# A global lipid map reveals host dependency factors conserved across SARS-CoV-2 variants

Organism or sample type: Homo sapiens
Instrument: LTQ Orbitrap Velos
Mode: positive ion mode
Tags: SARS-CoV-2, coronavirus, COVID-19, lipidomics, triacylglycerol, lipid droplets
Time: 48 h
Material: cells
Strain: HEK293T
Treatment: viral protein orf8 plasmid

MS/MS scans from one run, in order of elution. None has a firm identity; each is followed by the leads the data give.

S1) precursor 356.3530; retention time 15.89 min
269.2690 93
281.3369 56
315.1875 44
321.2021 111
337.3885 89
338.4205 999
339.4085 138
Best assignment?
Composition C22H46NO2+; not identified further. Much of the strong signal is not assigned to this ion.

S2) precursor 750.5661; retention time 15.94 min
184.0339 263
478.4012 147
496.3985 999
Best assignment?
Ion formula probably C40H81NO9P+. This scan alone may not settle the call.

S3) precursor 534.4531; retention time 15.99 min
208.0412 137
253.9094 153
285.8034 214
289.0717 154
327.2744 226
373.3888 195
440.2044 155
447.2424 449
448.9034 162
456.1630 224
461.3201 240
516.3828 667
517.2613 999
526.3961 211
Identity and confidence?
Ion formula probably C33H60NO4+. This scan alone may not settle the call. Much of the strong signal is not assigned to this ion.

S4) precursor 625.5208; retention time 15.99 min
91.0544 279 C7H7+
93.0700 241 C7H9+
95.0858 530 C7H11+
97.1013 175 C7H13+
105.0702 205 C8H9+
109.1014 278 C8H13+
117.0701 182 C9H9+
119.0857 239 C9H11+
121.1014 167 C9H13+
123.1170 154 C9H15+
131.0858 276 C10H11+
145.1014 173 C11H13+
341.3056 999 C21H41O3+
625.5193 484 C41H69O4+ precursor
Annotation?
Ion formula probably C41H69O4+.

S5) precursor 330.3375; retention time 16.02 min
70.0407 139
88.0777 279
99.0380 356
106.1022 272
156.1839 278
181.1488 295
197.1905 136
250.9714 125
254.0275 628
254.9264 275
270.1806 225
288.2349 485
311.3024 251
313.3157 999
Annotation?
C20H44NO2+; most likely C20H40O2 as [M+NH4]+. No structure assigned. Much of the strong signal is not assigned to this ion.

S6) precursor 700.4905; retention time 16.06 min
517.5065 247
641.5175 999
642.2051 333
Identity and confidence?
Composition C36H72NNaO8P+; not identified further. This scan alone may not settle the call.

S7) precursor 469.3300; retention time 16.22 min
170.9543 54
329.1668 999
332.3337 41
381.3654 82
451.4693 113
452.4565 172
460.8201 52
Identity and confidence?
Ion formula probably C28H46NaO4+. This scan alone may not settle the call. Much of the strong signal is not assigned to this ion.

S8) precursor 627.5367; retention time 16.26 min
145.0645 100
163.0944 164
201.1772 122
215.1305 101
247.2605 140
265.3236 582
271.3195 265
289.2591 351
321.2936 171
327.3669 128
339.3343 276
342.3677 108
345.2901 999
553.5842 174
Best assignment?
Ion formula probably C41H71O4+. Much of the strong signal is not assigned to this ion.

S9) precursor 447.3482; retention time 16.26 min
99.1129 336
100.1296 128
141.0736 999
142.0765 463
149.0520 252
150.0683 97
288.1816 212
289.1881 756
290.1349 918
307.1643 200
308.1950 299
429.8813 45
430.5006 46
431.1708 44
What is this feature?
Ion formula probably C28H47O4+. This scan alone may not settle the call. Much of the strong signal is not assigned to this ion.

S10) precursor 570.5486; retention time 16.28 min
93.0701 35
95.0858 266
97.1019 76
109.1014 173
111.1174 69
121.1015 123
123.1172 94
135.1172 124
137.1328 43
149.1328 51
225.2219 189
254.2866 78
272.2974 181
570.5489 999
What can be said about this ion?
Small ions: 149.1328 C11H17+, 137.1328 C10H17+, 135.1172 C10H15+, 123.1172 C9H15+, 121.1015 C9H13+, 111.1174 C8H15+, 109.1014 C8H13+, 97.1019 C7H13+, 95.0858 C7H11+, 93.0701 C7H9+.

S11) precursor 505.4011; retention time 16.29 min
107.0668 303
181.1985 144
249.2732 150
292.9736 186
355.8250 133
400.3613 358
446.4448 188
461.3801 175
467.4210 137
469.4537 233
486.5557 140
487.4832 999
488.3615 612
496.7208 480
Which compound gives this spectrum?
Ion formula probably C30H53N2O4+. This scan alone may not settle the call. Much of the strong signal is not assigned to this ion.

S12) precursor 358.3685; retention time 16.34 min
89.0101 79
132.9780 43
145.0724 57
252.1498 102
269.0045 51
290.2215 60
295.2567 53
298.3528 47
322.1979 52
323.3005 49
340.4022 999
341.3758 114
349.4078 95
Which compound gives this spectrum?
Ion formula probably C22H48NO2+. Much of the strong signal is not assigned to this ion.

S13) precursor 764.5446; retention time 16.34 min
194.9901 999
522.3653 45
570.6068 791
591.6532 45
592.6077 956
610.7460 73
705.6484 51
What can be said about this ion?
Ion formula probably C40H79NO10P+. This scan alone may not settle the call.

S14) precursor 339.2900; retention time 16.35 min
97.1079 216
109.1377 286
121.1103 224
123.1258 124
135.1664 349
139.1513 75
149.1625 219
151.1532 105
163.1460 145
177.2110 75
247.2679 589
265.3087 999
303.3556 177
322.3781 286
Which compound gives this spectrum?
Composition C21H39O3+; not identified further. This scan alone may not settle the call. Much of the strong signal is not assigned to this ion.

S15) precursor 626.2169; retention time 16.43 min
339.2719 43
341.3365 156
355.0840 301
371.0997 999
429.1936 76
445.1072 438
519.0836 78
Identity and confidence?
Likely siloxane background ion. This scan alone may not settle the call. Confidence 0.93.

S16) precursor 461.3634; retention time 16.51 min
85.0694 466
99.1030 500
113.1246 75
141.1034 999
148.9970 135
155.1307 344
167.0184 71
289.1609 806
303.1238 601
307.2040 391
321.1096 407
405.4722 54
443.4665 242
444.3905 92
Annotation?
Composition C29H49O4+; not identified further. This scan alone may not settle the call. Much of the strong signal is not assigned to this ion.

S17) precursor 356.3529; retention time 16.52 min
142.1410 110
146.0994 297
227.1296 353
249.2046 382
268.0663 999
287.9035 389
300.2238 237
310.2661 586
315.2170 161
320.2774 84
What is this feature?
Composition C22H46NO2+; not identified further. Much of the strong signal is not assigned to this ion.

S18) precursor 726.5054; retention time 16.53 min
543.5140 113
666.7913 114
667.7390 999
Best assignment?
Ion formula probably C38H74NNaO8P+. This scan alone may not settle the call. Much of the strong signal is not assigned to this ion.

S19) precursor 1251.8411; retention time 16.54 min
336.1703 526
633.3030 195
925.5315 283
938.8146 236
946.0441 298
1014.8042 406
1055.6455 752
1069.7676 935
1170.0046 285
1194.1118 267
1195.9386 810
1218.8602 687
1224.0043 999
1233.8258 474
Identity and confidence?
Ion formula probably C63H112N12NaO12+. This ion alone may not settle the call.

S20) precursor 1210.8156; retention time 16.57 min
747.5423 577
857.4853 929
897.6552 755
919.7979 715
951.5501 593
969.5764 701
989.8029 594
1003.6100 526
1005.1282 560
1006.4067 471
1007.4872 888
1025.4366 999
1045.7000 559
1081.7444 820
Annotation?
C61H109N11NaO12+; most likely C61H109N11O12 as [M+Na]+. No structure assigned. Much of the strong signal is not assigned to this ion.

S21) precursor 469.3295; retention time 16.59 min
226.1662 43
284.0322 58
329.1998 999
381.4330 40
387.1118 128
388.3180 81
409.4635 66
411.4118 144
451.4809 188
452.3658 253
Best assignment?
Ion formula probably C28H46NaO4+. This scan alone may not settle the call. Much of the strong signal is not assigned to this ion.

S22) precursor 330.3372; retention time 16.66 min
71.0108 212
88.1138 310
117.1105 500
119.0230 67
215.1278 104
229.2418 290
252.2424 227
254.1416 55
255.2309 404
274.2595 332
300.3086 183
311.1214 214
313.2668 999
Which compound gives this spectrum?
Ion formula probably C20H44NO2+. Much of the strong signal is not assigned to this ion.

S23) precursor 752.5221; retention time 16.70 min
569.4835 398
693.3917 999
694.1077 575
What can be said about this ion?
Ion formula probably C40H76NNaO8P+. Much of the strong signal is not assigned to this ion.

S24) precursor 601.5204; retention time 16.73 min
93.0701 315 C7H9+
95.0857 419 C7H11+
97.1014 133 C7H13+
107.0858 255 C8H11+
109.1015 234 C8H13+
121.1016 225 C9H13+
123.1173 146 C9H15+
135.1174 173 C10H15+
205.1952 169 C15H25+
239.2381 122 C16H31O+
271.2429 105 C20H31+
313.2747 999 C19H37O3+
341.3061 101 C21H41O3+
601.5222 604 C39H69O4+ precursor
Best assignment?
Ion formula probably C39H69O4+.

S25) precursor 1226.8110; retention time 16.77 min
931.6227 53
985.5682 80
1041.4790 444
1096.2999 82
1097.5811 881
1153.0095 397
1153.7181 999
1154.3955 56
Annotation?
Ion formula probably C61H109N11NaO13+. Much of the strong signal is not assigned to this ion.

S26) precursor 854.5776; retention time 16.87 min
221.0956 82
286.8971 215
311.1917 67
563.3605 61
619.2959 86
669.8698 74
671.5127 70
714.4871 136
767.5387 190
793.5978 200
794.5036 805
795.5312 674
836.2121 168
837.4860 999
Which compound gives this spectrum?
Ion formula probably C43H85NO13P+. This scan alone may not settle the call.

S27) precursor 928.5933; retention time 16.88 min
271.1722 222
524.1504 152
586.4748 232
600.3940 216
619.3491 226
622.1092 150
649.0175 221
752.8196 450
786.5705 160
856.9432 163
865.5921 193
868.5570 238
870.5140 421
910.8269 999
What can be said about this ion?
Ion formula probably C49H87NO13P+. This scan alone may not settle the call.

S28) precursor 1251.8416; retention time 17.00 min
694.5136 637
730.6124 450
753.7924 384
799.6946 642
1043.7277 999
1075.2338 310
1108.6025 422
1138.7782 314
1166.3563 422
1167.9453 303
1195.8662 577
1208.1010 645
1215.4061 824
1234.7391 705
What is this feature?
Ion formula probably C63H112N12NaO12+. This ion alone may not settle the call. Much of the strong signal is not assigned to this ion.

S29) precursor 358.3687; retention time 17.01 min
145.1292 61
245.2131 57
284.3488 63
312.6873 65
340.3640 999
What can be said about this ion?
Ion formula probably C22H48NO2+. Much of the strong signal is not assigned to this ion.
